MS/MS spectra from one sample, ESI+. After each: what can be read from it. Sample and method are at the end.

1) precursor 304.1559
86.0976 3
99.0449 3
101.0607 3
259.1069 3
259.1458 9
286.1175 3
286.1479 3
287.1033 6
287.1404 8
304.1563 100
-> Composition C17H22NO4+; not identified further. Class: Benzene and substituted derivatives. A better scan would help confirm this. (p = 0.93). RT = 200 s

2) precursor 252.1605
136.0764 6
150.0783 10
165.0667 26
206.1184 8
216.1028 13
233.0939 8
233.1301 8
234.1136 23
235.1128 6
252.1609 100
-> Neutral losses: C2H6O to 206.1184. Main product ions: 206.1184 C12H16NO2+, 136.0764 C8H10NO+. Tentative composition C14H22NO3+. RT = 202 s

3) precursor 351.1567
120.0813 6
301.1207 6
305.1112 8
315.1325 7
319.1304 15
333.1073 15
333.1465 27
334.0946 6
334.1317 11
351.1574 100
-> Neutral losses: NH3 to 334.1317, H2O to 333.1465, CH4O to 319.1304. Main product ions: 334.1317 C17H20NO6+, 333.1465 C17H21N2O5+, 319.1304 C16H19N2O5+, 120.0813 C8H10N+. Likely formula C17H22N2O6 ([M+H]+, ion C17H23N2O6+). (p = 0.84). RT = 202 s

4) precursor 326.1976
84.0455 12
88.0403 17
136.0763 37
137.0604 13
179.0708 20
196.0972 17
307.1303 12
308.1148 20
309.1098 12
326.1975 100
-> Tentative composition C17H28NO5+. A better scan would help confirm this. (p = 0.76). RT = 203 s

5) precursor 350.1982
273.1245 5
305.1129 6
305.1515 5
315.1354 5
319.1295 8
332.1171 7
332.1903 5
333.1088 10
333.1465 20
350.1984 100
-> No confident match or formula. RT = 203 s

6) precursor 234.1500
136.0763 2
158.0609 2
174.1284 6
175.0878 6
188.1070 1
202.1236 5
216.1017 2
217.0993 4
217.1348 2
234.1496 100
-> Neutral losses: CH4O to 202.1236, C2H6O to 188.1070, C2H4O2 to 174.1284. Fragment formulas: 202.1236 C13H16NO+, 188.1070 C12H14NO+, 174.1284 C12H16N+, 136.0763 C8H10NO+. Composition C14H20NO2+; not identified further. (p = 0.97). RT = 204 s

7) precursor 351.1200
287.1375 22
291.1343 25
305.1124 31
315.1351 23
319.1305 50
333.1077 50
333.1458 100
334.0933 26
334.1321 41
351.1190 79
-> Neutral losses: NH3 to 334.0933. RT = 204 s

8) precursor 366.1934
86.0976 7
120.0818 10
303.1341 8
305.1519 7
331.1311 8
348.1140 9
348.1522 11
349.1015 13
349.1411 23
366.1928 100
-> Small ions: 120.0818 C8H10N+, 86.0976 C5H12N+. RT = 204 s

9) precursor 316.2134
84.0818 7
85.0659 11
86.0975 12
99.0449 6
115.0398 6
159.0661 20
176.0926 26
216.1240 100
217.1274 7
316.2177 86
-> Small ions: 115.0398 C5H7O3+, 99.0449 C5H7O2+, 86.0975 C5H12N+, 85.0659 C5H9O+, 84.0818 C5H10N+. Candidate ion formulas, none certain: C16H30NO5+ (92% of fragment height). The first would be C16H29NO5 as [M+H]+. RT = 204 s

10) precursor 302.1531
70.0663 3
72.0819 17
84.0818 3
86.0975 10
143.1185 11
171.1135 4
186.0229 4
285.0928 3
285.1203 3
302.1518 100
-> Assigned ions: 171.1135 C8H15N2O2+, 143.1185 C7H15N2O+, 86.0975 C5H12N+, 84.0818 C5H10N+, 72.0819 C4H10N+, 70.0663 C4H8N+. Tentative composition C16H20N3O3+. (p = 0.70). RT = 206 s

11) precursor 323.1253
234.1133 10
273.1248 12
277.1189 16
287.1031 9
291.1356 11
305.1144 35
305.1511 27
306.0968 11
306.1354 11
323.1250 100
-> Neutral losses: H2O to 305.1144, 2 H2O to 287.1031, CH2O2 to 277.1189. Peaks explained: 305.1144 C15H17N2O5+, 277.1189 C14H17N2O4+. Tentative composition C15H19N2O6+. (p = 0.89). RT = 207 s

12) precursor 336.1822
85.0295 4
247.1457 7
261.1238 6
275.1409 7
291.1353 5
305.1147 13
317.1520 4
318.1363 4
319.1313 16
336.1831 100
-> Likely metal adduct ion. (p = 0.58). RT = 208 s

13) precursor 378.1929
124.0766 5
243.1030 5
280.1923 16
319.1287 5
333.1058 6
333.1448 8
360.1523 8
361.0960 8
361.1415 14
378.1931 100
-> Tentative composition C20H28NO6+. RT = 208 s

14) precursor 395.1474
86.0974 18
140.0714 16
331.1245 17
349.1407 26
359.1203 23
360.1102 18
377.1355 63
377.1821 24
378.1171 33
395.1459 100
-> Neutral losses: H2O + NH3 to 360.1102, CH2O2 to 349.1407. Likely formula C18H22N2O8 ([M+H]+, ion C18H23N2O8+). A better scan would help confirm this. (p = 0.74). RT = 208 s

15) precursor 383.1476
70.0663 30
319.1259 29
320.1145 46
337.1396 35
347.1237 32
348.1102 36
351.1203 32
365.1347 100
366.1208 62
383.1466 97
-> Neutral losses: NH3 to 366.1208, CH4O to 351.1203, H2O + NH3 to 348.1102. Small ions: 70.0663 C4H8N+. Candidate ion formulas, none certain: C17H23N2O8+ (82% of fragment height). The first would be C17H22N2O8 as [M+H]+. RT = 209 s

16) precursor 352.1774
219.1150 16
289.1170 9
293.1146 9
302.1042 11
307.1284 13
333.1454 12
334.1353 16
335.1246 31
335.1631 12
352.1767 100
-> Tentative composition C18H26NO6+. This spectrum alone may not be enough to confirm it. RT = 209 s

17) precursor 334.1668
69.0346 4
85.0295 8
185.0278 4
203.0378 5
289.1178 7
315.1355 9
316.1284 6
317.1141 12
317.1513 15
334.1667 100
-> Small ions: 85.0295 C4H5O2+, 69.0346 C4H5O+. RT = 210 s

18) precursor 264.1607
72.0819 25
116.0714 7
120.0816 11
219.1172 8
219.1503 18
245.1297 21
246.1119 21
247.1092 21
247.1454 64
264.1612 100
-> Likely formula C15H21NO3 ([M+H]+, ion C15H22NO3+). RT = 210 s

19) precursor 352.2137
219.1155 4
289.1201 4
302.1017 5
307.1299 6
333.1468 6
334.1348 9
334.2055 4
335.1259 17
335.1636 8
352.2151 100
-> Tentative composition C19H30NO5+. Another ion of the same compound would help confirm this. RT = 210 s

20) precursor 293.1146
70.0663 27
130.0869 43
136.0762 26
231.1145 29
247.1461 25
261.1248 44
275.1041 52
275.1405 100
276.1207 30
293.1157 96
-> Neutral losses: H2O to 275.1041. Tentative composition C14H17N2O5+. (p = 0.83). RT = 210 s

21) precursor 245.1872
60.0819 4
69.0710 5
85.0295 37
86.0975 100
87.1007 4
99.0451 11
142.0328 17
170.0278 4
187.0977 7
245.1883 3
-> Tentatively Leucylleucine, CC(C)CC(N)C(=O)NC(CC(C)C)C(=O)O or a related isomer (C12H24N2O3, [M+H]+). (p = 0.53). RT = 211 s.
Ranked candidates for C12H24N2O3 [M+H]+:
  Leucylleucine, CC(C)CC(N)C(=O)NC(CC(C)C)C(=O)O 0.53
  H-Leu-Ile-OH, CCC(C)C(NC(=O)C(N)CC(C)C)C(=O)O 0.05
  H-Ile-Leu-OH, CCC(C)C(N)C(=O)NC(CC(C)C)C(=O)O 0.04
  Isoleucylisoleucine, CCC(C)C(N)C(=O)NC(C(=O)O)C(C)CC 0.03
  none of these 0.35

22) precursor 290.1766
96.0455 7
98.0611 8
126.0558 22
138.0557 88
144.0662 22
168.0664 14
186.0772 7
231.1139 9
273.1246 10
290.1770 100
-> Peaks explained: 168.0664 C8H10NO3+, 144.0662 C6H10NO3+, 138.0557 C7H8NO2+, 126.0558 C6H8NO2+. Tentative composition C17H24NO3+. (p = 0.86). RT = 212 s

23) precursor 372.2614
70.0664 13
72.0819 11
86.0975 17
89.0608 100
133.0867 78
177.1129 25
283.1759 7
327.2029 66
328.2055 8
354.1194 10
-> Neutral losses: C2H7N to 327.2029. Likely formula C16H34O8 ([M+NH4]+, ion C16H38NO8+). Class: Organooxygen compounds. (p = 0.82). RT = 212 s.
Ranked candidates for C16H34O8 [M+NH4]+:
  CCOCCOCCOCCOCCOCCOCCOCCO 0.30
  CCC(O)COCCOCCOCCOCCOCCOCCO 0.05
  none of these 0.65

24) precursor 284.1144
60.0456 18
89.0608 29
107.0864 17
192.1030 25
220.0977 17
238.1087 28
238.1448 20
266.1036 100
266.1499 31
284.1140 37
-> Neutral losses: H2O to 266.1036, CH2O2 to 238.1087, CH2O2 + H2O to 220.0977. Tentative composition C13H18NO6+. Another ion of the same compound would help confirm this. (p = 0.71). RT = 212 s

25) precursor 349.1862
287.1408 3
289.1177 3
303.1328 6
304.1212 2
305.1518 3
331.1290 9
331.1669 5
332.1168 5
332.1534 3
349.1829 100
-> Reads as calcium adduct ion (CaC14H33N2O3S+). (p = 0.54). RT = 215 s

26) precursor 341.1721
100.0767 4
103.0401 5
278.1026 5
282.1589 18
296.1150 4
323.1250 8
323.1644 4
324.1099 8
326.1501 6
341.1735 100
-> Neutral losses: C2H7N to 296.1150. Fragments: 296.1150 C14H18NO6+, 278.1026 C14H16NO5+, 103.0401 C4H7O3+, 100.0767 C5H10NO+. Tentative composition C16H25N2O6+. (p = 0.72). RT = 216 s

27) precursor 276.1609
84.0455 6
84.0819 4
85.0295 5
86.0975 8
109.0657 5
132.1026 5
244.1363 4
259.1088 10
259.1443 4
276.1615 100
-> Tentative composition C16H22NO3+. (p = 0.52). RT = 217 s

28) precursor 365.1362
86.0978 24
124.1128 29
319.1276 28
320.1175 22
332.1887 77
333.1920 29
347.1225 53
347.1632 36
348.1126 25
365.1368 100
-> Tentative composition C17H21N2O7+. RT = 217 s

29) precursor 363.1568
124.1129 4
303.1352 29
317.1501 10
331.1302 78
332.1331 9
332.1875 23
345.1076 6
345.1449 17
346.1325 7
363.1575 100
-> Neutral losses: CH4O to 331.1302, CH2O2 to 317.1501, C2H4O2 to 303.1352. Likely formula C18H22N2O6 ([M+H]+, ion C18H23N2O6+). A better scan would help confirm this. (p = 0.74). RT = 217 s

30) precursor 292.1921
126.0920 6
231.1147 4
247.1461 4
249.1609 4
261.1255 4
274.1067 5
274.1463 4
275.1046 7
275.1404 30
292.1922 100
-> No confident match or formula. RT = 219 s

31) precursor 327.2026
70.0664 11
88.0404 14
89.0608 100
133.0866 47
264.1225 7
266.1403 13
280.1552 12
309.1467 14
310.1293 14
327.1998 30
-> Small ions: 89.0608 C4H9O2+, 88.0404 C3H6NO2+, 70.0664 C4H8N+. RT = 220 s

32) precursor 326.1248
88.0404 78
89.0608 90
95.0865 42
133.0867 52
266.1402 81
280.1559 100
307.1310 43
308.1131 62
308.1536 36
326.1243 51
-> Fragment formulas: 89.0608 C4H9O2+, 88.0404 C3H6NO2+. Likely formula C15H19NO7 ([M+H]+, ion C15H20NO7+). (p = 0.82). RT = 221 s

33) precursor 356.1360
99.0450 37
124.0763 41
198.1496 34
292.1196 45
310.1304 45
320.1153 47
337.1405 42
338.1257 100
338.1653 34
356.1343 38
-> Neutral losses: H2O to 338.1257, 2 H2O to 320.1153, CH2O2 to 310.1304, CH2O2 + H2O to 292.1196. Tentative composition C16H22NO8+. A better scan would help confirm this. (p = 0.76). RT = 221 s

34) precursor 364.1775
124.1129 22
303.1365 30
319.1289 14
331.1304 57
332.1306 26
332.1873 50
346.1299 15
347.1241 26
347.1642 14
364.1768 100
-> Tentative composition C19H26NO6+. RT = 222 s

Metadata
Source given for the study: environmental samples
Extract: PPL solid-phase extraction
Material: algae extract 45% in marine DOM
Method: laboratory 12
Study: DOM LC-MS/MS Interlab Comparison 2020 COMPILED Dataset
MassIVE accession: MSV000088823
